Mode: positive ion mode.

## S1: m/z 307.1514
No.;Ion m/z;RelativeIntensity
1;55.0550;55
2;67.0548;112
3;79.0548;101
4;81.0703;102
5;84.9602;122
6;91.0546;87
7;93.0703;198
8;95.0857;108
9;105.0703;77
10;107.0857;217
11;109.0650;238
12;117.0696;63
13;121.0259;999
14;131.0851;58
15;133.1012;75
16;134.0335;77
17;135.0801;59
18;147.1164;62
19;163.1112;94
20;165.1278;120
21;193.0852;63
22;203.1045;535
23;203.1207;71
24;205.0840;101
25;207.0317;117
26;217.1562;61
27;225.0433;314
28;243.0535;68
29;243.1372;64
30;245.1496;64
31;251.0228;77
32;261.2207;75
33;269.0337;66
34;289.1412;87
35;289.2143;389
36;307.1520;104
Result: Small ions: 165.1278 C11H17O+, 133.1012 C10H13+, 117.0696 C9H9+, 109.0650 C7H9O+, 107.0857 C8H11+, 105.0703 C8H9+, 95.0857 C7H11+, 93.0703 C7H9+, 91.0546 C7H7+, 81.0703 C6H9+, 79.0548 C6H7+, 67.0548 C5H7+. Elutes at 4.2 min.

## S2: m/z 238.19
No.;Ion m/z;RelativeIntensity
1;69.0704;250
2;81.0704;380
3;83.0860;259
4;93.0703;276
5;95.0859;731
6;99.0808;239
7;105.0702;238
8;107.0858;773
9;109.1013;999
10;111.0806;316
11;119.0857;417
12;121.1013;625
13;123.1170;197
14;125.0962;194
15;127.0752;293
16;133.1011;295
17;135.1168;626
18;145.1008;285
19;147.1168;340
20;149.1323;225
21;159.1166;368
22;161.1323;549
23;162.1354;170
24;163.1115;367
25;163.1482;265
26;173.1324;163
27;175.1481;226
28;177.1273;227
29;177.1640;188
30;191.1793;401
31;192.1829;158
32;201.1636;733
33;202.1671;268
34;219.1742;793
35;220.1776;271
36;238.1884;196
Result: Small ions: 163.1482 C12H19+, 161.1323 C12H17+, 149.1323 C11H17+, 147.1168 C11H15+, 135.1168 C10H15+, 133.1011 C10H13+, 125.0962 C8H13O+, 123.1170 C9H15+, 119.0857 C9H11+, 111.0806 C7H11O+, 109.1013 C8H13+, 107.0858 C8H11+, 105.0702 C8H9+, 99.0808 C6H11O+, 95.0859 C7H11+, 93.0703 C7H9+, 83.0860 C6H11+, 81.0704 C6H9+, 69.0704 C5H9+. Elutes at 4.3 min.

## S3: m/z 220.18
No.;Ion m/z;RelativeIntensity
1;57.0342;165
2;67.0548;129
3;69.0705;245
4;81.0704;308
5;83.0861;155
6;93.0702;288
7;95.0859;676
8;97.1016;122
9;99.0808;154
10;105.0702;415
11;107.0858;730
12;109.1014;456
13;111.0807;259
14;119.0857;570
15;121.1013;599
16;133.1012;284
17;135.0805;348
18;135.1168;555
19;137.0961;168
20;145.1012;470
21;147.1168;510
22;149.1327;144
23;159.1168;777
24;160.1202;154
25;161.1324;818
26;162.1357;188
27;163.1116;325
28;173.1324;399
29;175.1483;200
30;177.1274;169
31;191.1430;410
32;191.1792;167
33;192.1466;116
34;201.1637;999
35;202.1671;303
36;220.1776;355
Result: Small ions: 173.1324 C13H17+, 161.1324 C12H17+, 159.1168 C12H15+, 149.1327 C11H17+, 147.1168 C11H15+, 145.1012 C11H13+, 135.1168 C10H15+, 133.1012 C10H13+, 119.0857 C9H11+, 109.1014 C8H13+, 107.0858 C8H11+, 105.0702 C8H9+, 97.1016 C7H13+, 95.0859 C7H11+, 93.0702 C7H9+, 83.0861 C6H11+, 81.0704 C6H9+, 69.0705 C5H9+, 67.0548 C5H7+. Elutes at 4.3 min.

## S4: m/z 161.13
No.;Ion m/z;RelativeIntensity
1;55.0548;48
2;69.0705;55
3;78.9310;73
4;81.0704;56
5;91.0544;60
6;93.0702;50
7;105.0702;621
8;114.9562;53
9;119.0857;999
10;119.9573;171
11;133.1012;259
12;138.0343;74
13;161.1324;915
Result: Small ions: 81.0704 C6H9+. Elutes at 4.3 min.

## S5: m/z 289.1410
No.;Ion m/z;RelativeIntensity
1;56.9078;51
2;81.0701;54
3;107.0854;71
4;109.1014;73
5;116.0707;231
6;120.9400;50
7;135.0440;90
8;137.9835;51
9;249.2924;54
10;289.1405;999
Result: Small ions: 116.0707 C5H10NO2+, 109.1014 C8H13+, 107.0854 C8H11+, 81.0701 C6H9+. Elutes at 4.4 min.

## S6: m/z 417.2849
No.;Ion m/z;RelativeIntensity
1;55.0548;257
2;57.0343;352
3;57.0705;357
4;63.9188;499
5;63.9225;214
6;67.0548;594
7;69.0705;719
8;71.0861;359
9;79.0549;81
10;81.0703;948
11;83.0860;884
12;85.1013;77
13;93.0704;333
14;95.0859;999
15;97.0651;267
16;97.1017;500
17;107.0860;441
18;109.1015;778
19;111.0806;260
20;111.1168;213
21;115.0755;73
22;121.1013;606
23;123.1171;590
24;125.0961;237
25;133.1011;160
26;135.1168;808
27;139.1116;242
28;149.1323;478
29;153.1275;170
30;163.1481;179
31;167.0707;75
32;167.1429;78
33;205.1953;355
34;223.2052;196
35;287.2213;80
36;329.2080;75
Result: Small ions: 167.1429 C11H19O+, 167.0707 C9H11O3+, 163.1481 C12H19+, 153.1275 C10H17O+, 149.1323 C11H17+, 139.1116 C9H15O+, 135.1168 C10H15+, 133.1011 C10H13+, 125.0961 C8H13O+, 123.1171 C9H15+, 115.0755 C6H11O2+, 111.1168 C8H15+, 111.0806 C7H11O+, 109.1015 C8H13+, 107.0860 C8H11+, 97.1017 C7H13+, 97.0651 C6H9O+, 95.0859 C7H11+, 93.0704 C7H9+, 85.1013 C6H13+, 83.0860 C6H11+, 81.0703 C6H9+, 79.0549 C6H7+, 71.0861 C5H11+, 69.0705 C5H9+, 67.0548 C5H7+, 55.0548 C4H7+. Elutes at 4.5 min.

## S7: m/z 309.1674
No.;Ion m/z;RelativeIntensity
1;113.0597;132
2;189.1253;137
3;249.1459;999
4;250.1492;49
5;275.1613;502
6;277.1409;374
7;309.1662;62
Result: Small ions: 113.0597 C6H9O2+. Elutes at 4.6 min.

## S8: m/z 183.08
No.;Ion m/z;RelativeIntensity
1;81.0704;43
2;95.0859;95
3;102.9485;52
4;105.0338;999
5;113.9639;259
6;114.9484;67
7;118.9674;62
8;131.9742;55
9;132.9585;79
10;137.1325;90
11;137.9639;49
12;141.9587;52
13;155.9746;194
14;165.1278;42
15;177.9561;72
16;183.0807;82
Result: Small ions: 95.0859 C7H11+. Elutes at 4.6 min.

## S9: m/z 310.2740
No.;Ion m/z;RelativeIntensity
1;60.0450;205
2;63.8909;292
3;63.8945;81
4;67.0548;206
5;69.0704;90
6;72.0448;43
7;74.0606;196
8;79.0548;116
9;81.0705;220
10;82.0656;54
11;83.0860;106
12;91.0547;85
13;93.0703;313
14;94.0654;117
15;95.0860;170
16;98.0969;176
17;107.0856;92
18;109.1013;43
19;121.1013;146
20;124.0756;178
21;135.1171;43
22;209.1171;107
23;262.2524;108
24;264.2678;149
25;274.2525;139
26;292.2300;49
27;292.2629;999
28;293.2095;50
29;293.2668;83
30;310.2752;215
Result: Small ions: 124.0756 C7H10NO+, 107.0856 C8H11+, 98.0969 C6H12N+, 95.0860 C7H11+, 94.0654 C6H8N+, 93.0703 C7H9+, 91.0547 C7H7+, 83.0860 C6H11+, 82.0656 C5H8N+, 81.0705 C6H9+, 79.0548 C6H7+, 74.0606 C3H8NO+, 69.0704 C5H9+, 67.0548 C5H7+. Elutes at 4.7 min.

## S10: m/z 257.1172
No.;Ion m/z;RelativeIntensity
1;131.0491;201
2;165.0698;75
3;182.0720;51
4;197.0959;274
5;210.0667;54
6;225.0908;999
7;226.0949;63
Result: Small ions: 131.0491 C9H7O+. Elutes at 4.7 min.

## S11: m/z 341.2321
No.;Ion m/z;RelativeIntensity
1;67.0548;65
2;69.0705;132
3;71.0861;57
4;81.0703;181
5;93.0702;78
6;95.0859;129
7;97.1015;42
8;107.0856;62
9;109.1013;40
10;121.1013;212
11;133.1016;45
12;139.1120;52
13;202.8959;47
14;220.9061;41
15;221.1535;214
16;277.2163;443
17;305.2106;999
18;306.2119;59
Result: Small ions: 139.1120 C9H15O+, 107.0856 C8H11+, 95.0859 C7H11+, 93.0702 C7H9+, 81.0703 C6H9+, 71.0861 C5H11+, 67.0548 C5H7+. Elutes at 4.7 min.

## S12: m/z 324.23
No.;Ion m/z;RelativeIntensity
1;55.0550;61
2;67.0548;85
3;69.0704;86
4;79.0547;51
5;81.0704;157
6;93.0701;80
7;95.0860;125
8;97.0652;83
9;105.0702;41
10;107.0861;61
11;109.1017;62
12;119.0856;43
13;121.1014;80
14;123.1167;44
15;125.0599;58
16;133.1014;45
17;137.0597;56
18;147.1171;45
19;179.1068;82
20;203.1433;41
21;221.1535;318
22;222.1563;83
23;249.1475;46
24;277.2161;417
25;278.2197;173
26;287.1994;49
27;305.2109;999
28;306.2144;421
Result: Small ions: 125.0599 C7H9O2+, 109.1017 C8H13+, 107.0861 C8H11+, 97.0652 C6H9O+, 95.0860 C7H11+, 93.0701 C7H9+, 81.0704 C6H9+, 79.0547 C6H7+, 69.0704 C5H9+, 67.0548 C5H7+. Elutes at 4.7 min.

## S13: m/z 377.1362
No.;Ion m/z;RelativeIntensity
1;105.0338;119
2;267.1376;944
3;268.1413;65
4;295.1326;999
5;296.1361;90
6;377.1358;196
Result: Unassigned. Elutes at 4.8 min.

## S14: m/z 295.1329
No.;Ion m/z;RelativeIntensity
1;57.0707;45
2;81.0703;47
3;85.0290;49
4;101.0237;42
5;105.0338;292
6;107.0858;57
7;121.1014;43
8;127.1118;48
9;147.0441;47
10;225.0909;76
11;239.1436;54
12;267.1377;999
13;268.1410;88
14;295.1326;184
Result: Small ions: 107.0858 C8H11+. Elutes at 4.8 min.

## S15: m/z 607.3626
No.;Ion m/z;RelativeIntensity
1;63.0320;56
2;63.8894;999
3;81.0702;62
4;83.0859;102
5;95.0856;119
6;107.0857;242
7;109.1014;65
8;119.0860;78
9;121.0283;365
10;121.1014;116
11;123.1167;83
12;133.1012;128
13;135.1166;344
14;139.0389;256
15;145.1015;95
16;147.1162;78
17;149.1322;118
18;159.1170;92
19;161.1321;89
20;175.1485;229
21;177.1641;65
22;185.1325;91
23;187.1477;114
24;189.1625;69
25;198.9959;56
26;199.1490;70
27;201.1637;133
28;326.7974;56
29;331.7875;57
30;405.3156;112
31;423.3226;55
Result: Small ions: 159.1170 C12H15+, 145.1015 C11H13+, 139.0389 C7H7O3+, 135.1166 C10H15+, 133.1012 C10H13+, 123.1167 C9H15+, 121.0283 C7H5O2+, 119.0860 C9H11+, 109.1014 C8H13+, 107.0857 C8H11+, 95.0856 C7H11+, 83.0859 C6H11+, 81.0702 C6H9+. Elutes at 5.0 min.

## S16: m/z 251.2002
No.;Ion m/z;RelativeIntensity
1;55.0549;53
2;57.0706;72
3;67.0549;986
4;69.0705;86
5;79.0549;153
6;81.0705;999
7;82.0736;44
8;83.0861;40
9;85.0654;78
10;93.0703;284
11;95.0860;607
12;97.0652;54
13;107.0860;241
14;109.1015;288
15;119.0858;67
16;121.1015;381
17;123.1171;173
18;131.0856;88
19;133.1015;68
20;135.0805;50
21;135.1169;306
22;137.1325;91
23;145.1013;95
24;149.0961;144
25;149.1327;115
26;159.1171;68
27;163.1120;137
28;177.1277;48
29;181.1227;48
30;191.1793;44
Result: Small ions: 163.1120 C11H15O+, 149.1327 C11H17+, 149.0961 C10H13O+, 137.1325 C10H17+, 135.1169 C10H15+, 135.0805 C9H11O+, 133.1015 C10H13+, 123.1171 C9H15+, 119.0858 C9H11+, 109.1015 C8H13+, 107.0860 C8H11+, 97.0652 C6H9O+, 95.0860 C7H11+, 93.0703 C7H9+, 85.0654 C5H9O+, 81.0705 C6H9+, 79.0549 C6H7+, 69.0705 C5H9+. Elutes at 5.0 min.

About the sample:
Sample origin: Euphorbiaceae
Instrument: Q-Exactive Plus
Preparation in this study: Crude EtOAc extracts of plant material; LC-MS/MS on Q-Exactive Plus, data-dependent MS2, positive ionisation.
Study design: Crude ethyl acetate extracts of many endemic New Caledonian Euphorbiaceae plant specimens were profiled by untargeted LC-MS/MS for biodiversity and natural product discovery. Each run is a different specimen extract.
Setting: New Caledonia
Extract: ethyl acetate
Material: plant crude extract
Method: Q-Exactive Plus, ddMS2, positive mode
Project: New Caledonian Euphorbiaceae part2
Repository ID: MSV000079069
